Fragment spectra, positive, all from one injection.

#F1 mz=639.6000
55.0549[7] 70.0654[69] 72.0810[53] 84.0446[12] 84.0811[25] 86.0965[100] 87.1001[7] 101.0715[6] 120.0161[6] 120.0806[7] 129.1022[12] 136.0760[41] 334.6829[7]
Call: Small ions: 136.0760 C8H10NO+, 129.1022 C6H13N2O+, 120.0806 C8H10N+, 101.0715 C4H9N2O+, 86.0965 C5H12N+, 84.0811 C5H10N+, 84.0446 C4H6NO+, 72.0810 C4H10N+, 70.0654 C4H8N+, 55.0549 C4H7+. Commonly read as 136.0760 (tyrosine immonium), 86.0965 (leucine or isoleucine immonium), 84.0811 (lysine or pipecolate immonium), though other structures fit. It comes off at 261 s.

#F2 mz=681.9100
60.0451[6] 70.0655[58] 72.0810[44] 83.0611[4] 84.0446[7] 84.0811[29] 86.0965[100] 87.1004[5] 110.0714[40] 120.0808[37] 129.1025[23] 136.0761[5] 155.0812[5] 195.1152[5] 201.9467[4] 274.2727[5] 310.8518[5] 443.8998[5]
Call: Small ions: 129.1025 C6H13N2O+, 120.0808 C8H10N+, 110.0714 C5H8N3+, 86.0965 C5H12N+, 84.0811 C5H10N+, 84.0446 C4H6NO+, 72.0810 C4H10N+, 70.0655 C4H8N+, 60.0451 C2H6NO+. Commonly read as 120.0808 (phenylalanine immonium), 110.0714 (histidine immonium), 86.0965 (leucine or isoleucine immonium), though other structures fit. It comes off at 265 s.

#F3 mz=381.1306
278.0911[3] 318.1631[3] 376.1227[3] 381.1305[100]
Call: Best ion formula, uncertain: C20H22NaO6+. It comes off at 349 s.

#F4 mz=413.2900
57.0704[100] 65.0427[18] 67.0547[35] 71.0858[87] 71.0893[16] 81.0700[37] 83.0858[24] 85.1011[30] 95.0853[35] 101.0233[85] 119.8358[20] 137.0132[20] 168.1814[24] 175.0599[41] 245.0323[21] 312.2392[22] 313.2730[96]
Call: Tentative formulas, best first: C23H41O6+ (score 0.85, explains 70%). The first would be C23H40O6 as [M+H]+. Under C23H41O6+: peaks explained: 313.2730 C19H37O3+, 175.0599 C7H11O5+, 101.0233 C4H5O3+, 95.0853 C7H11+, 85.1011 C6H13+, 83.0858 C6H11+, 81.0700 C6H9+, 71.0858 C5H11+, 67.0547 C5H7+, 57.0704 C4H9+. It comes off at 466 s.

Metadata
Organism: Mus musculus
Acquired on: Q Exactive
Sample metadata: extract: methanol-water (1:1); sex: female; material: ovary; method: C18 reverse phase, positive ESI, Q Exactive
Project: ABX 3D Mouse Plates 17-21
